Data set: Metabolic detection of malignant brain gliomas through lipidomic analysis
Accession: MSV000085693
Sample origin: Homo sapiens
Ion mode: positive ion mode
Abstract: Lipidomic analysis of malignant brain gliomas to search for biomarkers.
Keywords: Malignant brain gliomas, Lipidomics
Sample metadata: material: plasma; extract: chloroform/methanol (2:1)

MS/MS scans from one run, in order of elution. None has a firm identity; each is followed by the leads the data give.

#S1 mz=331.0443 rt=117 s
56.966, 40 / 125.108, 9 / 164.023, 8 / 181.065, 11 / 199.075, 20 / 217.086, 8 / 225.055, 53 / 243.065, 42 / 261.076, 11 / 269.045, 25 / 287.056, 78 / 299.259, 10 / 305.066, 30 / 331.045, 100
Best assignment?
Losses from the precursor: CO2 to 287.056. Fragments with one fitting formula: 125.108 C7H13N2+. Ranked ion formulas (unconfirmed): C10H12N4O7P+, score 0.14.

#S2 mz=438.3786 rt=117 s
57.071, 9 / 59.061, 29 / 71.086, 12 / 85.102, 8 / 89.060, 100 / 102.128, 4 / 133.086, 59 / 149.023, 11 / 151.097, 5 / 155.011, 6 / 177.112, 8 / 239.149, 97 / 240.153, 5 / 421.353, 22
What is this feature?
Losses from the precursor: NH3 to 421.353. Main product ions: 421.353 C23H49O6+, 239.149 C10H23O6+, 151.097 C6H15O4+, 85.102 C6H13+, 71.086 C5H11+, 57.071 C4H9+. Ion C23H52NO6+, likely [M+NH4]+ of C23H48O6; structure open. Class: Organooxygen compounds. (p = 0.87).
Ranked candidates for C23H48O6 [M+NH4]+: 2-[2-[2-[2-(2-tridecoxyethoxy)ethoxy]ethoxy]ethoxy]ethanol, CCCCCCCCCCCCCOCCOCCOCCOCCOCCO, p=0.13; CCCCCCCCCCCC(C)OCCOCCOCCOCCOCCO (in silico), p=0.08; CCCCCCCC(CCCCC)OCCOCCOCCOCCOCCO, p=0.03; other, p=0.76

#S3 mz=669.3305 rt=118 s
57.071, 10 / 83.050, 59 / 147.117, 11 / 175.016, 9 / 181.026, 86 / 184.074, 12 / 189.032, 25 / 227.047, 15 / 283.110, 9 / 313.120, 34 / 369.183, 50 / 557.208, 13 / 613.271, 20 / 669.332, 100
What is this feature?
Losses from the precursor: C4H8 to 613.271. Fragment formulas: 181.026 C5H10O5P+, 83.050 C5H7O+. Ion C34H55O9P2+, likely [M+H]+ of C34H54O9P2; structure open. (p = 0.84).
Ranked candidates for C34H54O9P2 [M+H]+: COP(=O)(OCC1(CO)COP(=O)(Oc2ccc(C(C)(C)C)cc2C(C)(C)C)OC1)Oc1ccc(C(C)(C)C)cc1C(C)(C)C (in silico), p=0.19; other, p=0.81

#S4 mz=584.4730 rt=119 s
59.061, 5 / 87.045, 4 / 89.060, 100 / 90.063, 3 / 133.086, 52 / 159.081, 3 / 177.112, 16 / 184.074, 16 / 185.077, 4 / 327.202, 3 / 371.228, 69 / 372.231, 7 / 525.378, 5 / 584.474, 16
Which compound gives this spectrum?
Peaks explained: 371.228 C16H35O9+, 89.060 C4H9O2+. Tentatively CCCCCCCCCCCCCCOCCOCCOCCOCCOCCOCCOCCOCCO or a related isomer (C30H62O9, [M+NH4]+). Class: Organooxygen compounds. (p = 0.58).
Ranked candidates for C30H62O9 [M+NH4]+: CCCCCCCCCCCCCCOCCOCCOCCOCCOCCOCCOCCOCCO, p=0.58; other, p=0.42

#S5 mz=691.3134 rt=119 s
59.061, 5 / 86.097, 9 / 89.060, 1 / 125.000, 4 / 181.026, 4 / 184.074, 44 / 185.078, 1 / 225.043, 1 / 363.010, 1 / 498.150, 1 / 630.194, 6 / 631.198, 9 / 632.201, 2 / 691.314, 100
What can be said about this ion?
Fragments with one fitting formula: 86.097 C5H12N+, 59.061 C2H7N2+.

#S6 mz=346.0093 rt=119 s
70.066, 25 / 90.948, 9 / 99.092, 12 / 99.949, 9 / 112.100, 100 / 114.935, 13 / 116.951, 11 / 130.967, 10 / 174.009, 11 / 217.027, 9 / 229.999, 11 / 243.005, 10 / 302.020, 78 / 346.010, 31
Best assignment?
Reads as iron adduct ion (FeC10H14N2O8+). (p = 0.56)

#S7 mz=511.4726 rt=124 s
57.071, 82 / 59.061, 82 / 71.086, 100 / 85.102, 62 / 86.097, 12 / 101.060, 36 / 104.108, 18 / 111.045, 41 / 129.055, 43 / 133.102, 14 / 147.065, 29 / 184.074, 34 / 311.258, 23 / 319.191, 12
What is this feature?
Fragments with one fitting formula: 104.108 C5H14NO+, 85.102 C6H13+, 71.086 C5H11+, 59.061 C2H7N2+, 57.071 C4H9+. Possible markers: 104.108 (choline).

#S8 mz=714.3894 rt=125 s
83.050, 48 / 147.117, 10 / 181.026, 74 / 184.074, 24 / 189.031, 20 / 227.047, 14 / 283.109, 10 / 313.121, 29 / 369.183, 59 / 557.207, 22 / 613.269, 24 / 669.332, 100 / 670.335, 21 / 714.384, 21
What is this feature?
Losses from the precursor: C2H7N to 669.332. Fragments with one fitting formula: 147.117 C11H15+.
